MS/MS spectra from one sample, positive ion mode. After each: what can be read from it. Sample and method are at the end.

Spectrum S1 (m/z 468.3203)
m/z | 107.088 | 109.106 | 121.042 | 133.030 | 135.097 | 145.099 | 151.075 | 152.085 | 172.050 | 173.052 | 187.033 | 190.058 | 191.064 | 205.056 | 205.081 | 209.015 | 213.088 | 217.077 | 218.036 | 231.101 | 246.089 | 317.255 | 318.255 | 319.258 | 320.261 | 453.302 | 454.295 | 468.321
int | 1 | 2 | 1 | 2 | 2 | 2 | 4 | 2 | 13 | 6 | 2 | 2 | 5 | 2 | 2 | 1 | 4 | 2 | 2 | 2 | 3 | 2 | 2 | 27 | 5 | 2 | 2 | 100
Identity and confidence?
Fragments with one fitting formula: 172.050 C9H6N3O+. It comes off at 8.3 min.

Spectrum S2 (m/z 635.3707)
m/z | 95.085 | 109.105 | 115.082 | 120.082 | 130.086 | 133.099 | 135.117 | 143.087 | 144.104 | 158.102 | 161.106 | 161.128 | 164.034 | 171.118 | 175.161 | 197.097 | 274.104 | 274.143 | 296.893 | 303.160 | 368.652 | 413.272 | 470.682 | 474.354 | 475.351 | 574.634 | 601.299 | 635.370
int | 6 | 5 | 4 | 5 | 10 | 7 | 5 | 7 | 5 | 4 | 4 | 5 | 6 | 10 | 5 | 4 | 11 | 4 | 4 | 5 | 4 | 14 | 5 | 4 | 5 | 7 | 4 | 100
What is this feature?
Fragments with one fitting formula: 161.128 C7H17N2O2+, 135.117 C10H15+, 130.086 C6H12NO2+, 95.085 C7H11+. It comes off at 6.1 min.

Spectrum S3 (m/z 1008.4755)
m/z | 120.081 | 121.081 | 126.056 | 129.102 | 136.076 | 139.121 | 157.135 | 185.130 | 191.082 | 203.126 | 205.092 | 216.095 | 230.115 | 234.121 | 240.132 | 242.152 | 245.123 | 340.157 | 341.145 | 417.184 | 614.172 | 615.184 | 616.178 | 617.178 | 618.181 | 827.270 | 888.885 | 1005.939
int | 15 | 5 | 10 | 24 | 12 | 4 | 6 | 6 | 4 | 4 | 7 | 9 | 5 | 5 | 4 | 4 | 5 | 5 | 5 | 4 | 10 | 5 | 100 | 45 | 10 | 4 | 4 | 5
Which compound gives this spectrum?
Fragments with one fitting formula: 136.076 C8H10NO+, 129.102 C6H13N2O+, 120.081 C8H10N+. It comes off at 5.6 min.

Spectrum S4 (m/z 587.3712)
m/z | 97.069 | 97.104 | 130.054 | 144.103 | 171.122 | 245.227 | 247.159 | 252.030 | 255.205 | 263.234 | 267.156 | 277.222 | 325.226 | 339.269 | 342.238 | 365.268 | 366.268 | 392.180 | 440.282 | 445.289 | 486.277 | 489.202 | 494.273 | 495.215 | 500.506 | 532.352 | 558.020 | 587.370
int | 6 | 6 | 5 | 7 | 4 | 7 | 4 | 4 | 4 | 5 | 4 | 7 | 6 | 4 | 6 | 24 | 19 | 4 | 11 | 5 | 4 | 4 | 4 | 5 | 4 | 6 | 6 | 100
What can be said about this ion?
Not annotated. It comes off at 6.1 min.

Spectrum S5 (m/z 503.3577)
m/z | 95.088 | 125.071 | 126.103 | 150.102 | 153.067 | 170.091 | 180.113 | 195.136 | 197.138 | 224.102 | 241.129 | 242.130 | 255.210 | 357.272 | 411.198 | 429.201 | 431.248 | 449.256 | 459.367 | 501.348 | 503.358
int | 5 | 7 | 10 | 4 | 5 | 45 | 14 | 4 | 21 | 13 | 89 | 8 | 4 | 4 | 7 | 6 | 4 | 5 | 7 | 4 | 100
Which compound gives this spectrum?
C28H47N4O4+; most likely C28H46N4O4 as [M+H]+. No structure assigned. It comes off at 5.9 min.
Peak formulas, by exact mass: 503.358 C28H47N4O4+ (precursor) | 459.367 C27H47N4O2+ | 255.210 C19H27+ | 241.129 C10H17N4O3+ | 224.102 C10H14N3O3+ | 180.113 C9H14N3O+ | 170.091 C7H12N3O2+ | 153.067 C7H9N2O2+ | 150.102 C8H12N3+ | 126.103 C6H12N3+ | 125.071 C6H9N2O+
Chance of each structure for C28H46N4O4 [M+H]+: CCCCCC=CCC=CCCCCCCCC(=O)NCCC(=O)NC(Cc1cncn1C)C(=O)O (in silico) (0.22) | other (0.78)

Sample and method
Organism: Mus musculus
Instrument: impact
Study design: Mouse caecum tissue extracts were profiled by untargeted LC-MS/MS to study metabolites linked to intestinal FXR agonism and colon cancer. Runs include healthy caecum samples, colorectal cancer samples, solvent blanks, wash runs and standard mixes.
Sample: health: healthy; material: caecum tissue; method: C18 RP-UHPLC, Bruker Maxis Impact, positive ESI; extract: methanol-water (1:1)
Project: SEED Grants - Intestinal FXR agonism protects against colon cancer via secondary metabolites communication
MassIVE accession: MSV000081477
